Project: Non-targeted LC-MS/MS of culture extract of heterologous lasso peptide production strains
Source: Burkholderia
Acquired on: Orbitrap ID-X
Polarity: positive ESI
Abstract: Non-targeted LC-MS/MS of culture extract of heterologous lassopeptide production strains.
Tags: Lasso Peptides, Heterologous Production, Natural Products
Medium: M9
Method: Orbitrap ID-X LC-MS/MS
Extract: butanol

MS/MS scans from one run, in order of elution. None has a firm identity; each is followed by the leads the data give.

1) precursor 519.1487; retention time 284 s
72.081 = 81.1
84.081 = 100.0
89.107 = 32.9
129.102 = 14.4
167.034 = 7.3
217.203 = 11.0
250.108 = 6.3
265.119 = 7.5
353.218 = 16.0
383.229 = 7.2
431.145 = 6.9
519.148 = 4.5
Fragments with one fitting formula: 129.102 C6H13N2O+, 89.107 C4H13N2+, 84.081 C5H10N+, 72.081 C4H10N+. No confident formula. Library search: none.

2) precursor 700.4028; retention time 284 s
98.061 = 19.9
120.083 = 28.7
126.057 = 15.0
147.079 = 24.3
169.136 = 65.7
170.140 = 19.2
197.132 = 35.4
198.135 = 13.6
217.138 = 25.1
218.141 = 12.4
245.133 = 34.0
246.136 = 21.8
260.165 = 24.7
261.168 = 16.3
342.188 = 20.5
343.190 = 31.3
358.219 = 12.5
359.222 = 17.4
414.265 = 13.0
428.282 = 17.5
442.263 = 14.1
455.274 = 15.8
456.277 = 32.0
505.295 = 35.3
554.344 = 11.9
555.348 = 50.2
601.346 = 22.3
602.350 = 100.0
Mass differences fit C6H10O4 to 554.344. Ion formula probably C35H54N7O8+. Estimated probability 0.56.
Candidates for C35H53N7O8 [M+H]+, with the chance of each: 14% CC(C)CC(NC(=O)C(Cc1ccccc1)NC(=O)C1CCCN1C(=O)C1CCCN1C(=O)C(N)C(C)C)C(=O)NC(CCC(N)=O)C(=O)O | 86% other

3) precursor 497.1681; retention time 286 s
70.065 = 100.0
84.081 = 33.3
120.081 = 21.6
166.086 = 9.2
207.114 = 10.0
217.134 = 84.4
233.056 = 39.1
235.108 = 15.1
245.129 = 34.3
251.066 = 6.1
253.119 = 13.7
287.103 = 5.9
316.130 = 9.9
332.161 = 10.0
Fragments with one fitting formula: 120.081 C8H10N+, 84.081 C5H10N+, 70.065 C4H8N+. No confident formula. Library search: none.

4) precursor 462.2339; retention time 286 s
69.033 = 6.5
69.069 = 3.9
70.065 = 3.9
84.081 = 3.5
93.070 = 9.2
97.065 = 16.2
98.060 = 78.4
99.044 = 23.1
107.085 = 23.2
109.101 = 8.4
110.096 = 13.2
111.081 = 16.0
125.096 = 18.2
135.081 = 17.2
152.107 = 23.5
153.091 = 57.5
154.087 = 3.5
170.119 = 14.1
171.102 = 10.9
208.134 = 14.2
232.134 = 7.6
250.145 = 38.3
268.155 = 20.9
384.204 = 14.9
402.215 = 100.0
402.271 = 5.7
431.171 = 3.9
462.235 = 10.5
The ion is C21H36NO10+. Estimated probability 0.96.

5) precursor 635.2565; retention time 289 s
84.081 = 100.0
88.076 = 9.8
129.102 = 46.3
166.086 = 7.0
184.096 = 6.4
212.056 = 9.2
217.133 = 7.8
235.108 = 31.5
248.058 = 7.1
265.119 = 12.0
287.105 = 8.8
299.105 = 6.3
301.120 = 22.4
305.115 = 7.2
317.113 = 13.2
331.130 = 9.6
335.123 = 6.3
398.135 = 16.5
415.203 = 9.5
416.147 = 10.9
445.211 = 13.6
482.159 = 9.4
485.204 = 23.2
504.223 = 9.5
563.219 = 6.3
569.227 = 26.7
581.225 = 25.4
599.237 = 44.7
Mass differences fit 3 H2O to 581.225. Fragments with one fitting formula: 129.102 C6H13N2O+, 88.076 C4H10NO+, 84.081 C5H10N+. No confident formula. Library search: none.

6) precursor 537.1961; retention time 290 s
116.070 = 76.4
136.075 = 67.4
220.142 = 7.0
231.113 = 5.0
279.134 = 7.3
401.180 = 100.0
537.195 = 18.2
Fragments with one fitting formula: 116.070 C5H10NO2+. Tentative formulas, best first: C25H30N4NaO8+ (score 0.10, explains 88%). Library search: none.

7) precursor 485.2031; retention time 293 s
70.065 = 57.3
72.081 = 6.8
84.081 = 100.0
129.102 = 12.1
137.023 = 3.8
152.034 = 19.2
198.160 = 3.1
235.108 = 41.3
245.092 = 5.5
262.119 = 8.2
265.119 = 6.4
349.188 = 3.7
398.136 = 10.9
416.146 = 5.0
Ion formula probably C24H29N4O7+. Estimated probability 0.53.

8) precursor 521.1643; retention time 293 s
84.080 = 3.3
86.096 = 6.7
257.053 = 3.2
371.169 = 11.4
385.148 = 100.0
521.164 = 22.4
Fragments with one fitting formula: 86.096 C5H12N+. Tentative formulas, best first: C20H29N2O14+ (score 0.16, explains 100%). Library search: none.

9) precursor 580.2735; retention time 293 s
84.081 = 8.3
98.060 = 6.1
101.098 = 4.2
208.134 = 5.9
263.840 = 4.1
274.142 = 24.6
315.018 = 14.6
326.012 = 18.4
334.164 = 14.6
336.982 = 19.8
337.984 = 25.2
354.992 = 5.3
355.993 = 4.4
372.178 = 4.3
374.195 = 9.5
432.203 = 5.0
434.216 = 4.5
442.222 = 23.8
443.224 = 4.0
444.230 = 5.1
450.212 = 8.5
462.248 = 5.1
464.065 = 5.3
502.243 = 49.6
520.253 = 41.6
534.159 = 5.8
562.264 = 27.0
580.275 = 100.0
Mass differences fit C2H4O2 to 520.253. Peaks explained: 562.264 C27H41NNaO10+, 450.212 C23H32NO8+, 442.222 C25H32NO6+, 334.164 C18H24NO5+, 326.012 C10H9NNaO10+, 84.081 C5H10N+. Ion formula probably C27H43NNaO11+. Estimated probability 0.76.

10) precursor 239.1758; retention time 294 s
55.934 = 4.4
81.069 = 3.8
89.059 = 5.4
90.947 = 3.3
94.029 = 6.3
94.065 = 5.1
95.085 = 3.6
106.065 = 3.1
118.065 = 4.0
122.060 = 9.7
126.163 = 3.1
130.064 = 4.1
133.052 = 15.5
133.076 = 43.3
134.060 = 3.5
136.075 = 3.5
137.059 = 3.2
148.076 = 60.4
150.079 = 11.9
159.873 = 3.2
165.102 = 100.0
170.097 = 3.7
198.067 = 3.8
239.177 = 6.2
Ion C13H23N2O2+, likely [M+H]+ of C13H22N2O2; structure open. Some main peaks are unassigned, so the spectrum may be mixed.

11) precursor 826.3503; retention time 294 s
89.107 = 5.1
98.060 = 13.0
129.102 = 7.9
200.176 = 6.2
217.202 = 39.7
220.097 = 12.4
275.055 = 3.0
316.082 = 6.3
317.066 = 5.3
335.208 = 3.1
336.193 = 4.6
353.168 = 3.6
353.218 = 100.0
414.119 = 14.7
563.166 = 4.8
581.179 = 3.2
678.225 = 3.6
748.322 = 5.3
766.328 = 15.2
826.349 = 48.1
Mass differences fit C2H4O2 to 766.328. Fragments with one fitting formula: 89.107 C4H13N2+. No confident formula. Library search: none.

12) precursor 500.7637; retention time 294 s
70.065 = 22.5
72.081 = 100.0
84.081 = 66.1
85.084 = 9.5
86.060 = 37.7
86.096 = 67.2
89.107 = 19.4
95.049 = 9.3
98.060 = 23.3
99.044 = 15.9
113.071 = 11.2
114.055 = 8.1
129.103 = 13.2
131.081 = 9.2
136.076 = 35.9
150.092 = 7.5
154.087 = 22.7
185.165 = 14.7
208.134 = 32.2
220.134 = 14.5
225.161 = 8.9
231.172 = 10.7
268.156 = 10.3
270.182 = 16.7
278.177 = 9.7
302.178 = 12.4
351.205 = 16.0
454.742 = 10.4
Fragments with one fitting formula: 136.076 C8H10NO+, 86.096 C5H12N+, 86.060 C4H8NO+, 84.081 C5H10N+, 72.081 C4H10N+. No confident formula. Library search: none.

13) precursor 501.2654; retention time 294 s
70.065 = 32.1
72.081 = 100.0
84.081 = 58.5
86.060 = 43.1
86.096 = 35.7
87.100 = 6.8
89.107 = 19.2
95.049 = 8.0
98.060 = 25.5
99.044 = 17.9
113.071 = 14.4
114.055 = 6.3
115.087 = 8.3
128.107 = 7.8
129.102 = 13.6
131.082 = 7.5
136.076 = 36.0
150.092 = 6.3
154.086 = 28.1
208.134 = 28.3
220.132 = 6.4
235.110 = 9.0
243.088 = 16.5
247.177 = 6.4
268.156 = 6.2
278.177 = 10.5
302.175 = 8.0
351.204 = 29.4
Fragments with one fitting formula: 136.076 C8H10NO+, 86.096 C5H12N+, 86.060 C4H8NO+, 84.081 C5H10N+, 72.081 C4H10N+. No confident formula. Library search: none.

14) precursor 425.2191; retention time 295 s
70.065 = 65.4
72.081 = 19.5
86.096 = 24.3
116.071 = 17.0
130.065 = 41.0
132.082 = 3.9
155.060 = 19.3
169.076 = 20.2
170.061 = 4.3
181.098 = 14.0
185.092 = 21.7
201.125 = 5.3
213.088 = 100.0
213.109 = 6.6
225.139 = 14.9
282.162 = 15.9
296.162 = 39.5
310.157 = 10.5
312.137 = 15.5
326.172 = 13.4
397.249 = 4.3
Fragments with one fitting formula: 130.065 C9H8N+, 116.071 C5H10NO2+, 86.096 C5H12N+, 72.081 C4H10N+, 70.065 C4H8N+. Tentative formulas, best first: C23H29N4O4+ (score 0.47, explains 88%). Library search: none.

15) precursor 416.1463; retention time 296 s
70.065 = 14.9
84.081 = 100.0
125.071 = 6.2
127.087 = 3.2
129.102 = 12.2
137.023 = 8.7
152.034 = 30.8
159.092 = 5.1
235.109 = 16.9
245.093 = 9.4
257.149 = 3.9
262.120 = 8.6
Fragments with one fitting formula: 159.092 C10H11N2+, 129.102 C6H13N2O+, 125.071 C6H9N2O+, 84.081 C5H10N+, 70.065 C4H8N+. Tentative formulas, best first: C15H27N3NaO7S+ (score 0.32, explains 92%). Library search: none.

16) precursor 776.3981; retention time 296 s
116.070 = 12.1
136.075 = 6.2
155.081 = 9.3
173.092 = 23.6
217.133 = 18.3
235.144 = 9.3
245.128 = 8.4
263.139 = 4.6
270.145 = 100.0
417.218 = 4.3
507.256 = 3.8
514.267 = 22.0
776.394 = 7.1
[M+H]+ of C40H53N7O9; a weak lead is CC(C)C(N)C(=O)NC(Cc1ccc(O)cc1)C(=O)N1CCCC1C(=O)NC(Cc1ccccc1)C(=O)N1CCCC1C(=O)NCC(=O)N1CCCC1C(=O)O or something close to it. Estimated probability 0.50.
Candidates for C40H53N7O9 [M+H]+, with the chance of each: 10% CC(C)C(N)C(=O)NC(Cc1ccc(O)cc1)C(=O)N1CCCC1C(=O)NC(Cc1ccccc1)C(=O)N1CCCC1C(=O)NCC(=O)N1CCCC1C(=O)O | 3% CC(C)C(NC(=O)C(N)Cc1ccc(O)cc1)C(=O)N1CCCC1C(=O)NC(Cc1ccccc1)C(=O)N1CCCC1C(=O)NCC(=O)N1CCCC1C(=O)O (in silico) | 87% other

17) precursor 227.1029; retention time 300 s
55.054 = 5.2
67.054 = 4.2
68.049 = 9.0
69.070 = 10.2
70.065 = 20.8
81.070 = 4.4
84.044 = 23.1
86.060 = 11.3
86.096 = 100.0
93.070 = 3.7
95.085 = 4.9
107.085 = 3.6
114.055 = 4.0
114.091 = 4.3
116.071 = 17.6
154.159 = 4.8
Ion C10H15N2O4+, likely [M+H]+ of C10H14N2O4; structure open. Estimated probability 0.83.

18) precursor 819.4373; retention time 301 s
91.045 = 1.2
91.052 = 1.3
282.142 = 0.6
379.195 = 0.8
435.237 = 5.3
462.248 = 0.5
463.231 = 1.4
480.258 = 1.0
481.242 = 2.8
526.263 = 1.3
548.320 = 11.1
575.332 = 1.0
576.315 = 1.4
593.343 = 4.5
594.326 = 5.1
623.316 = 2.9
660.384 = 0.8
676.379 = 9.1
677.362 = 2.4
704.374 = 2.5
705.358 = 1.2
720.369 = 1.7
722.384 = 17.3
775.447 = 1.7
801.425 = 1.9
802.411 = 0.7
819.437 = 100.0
Mass differences fit H2O to 801.425. Ion C40H60N8NaO9+, likely [M+Na]+ of C40H60N8O9; structure open. Another ion of the same compound would help confirm this. Estimated probability 0.77.

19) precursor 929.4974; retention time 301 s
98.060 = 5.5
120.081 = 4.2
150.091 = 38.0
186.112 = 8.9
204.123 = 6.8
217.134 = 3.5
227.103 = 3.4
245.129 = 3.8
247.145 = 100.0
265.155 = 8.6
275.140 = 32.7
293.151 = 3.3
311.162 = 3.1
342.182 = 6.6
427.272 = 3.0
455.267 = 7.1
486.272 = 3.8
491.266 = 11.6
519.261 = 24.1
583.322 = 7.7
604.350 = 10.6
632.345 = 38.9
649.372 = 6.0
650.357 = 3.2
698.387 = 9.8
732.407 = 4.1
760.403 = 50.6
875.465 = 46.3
Mass differences fit 3 H2O to 875.465. Fragments with one fitting formula: 150.091 C9H12NO+, 98.060 C5H8NO+. No confident formula. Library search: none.
